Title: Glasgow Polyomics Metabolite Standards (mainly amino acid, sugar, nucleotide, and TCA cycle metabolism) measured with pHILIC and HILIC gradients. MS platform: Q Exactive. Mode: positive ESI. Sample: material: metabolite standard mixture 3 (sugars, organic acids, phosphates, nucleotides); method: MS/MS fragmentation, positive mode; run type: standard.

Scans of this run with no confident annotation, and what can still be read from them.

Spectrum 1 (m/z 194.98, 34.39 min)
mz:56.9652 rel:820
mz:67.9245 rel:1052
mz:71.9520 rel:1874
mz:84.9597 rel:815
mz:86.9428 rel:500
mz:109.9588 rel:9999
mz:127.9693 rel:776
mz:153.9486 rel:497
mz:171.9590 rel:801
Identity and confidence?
Likely inorganic or metal-containing ion.

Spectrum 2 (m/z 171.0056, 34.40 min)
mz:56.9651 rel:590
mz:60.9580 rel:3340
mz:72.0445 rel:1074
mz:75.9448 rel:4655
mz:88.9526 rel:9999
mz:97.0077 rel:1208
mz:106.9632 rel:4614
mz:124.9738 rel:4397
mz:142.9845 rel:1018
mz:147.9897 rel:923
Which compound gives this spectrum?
Unknown.

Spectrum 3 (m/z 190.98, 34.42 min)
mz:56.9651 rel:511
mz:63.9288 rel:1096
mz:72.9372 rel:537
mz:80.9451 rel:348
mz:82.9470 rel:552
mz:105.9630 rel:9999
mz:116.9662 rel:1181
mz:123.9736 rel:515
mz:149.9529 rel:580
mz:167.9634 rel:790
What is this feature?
Likely inorganic or metal-containing ion.
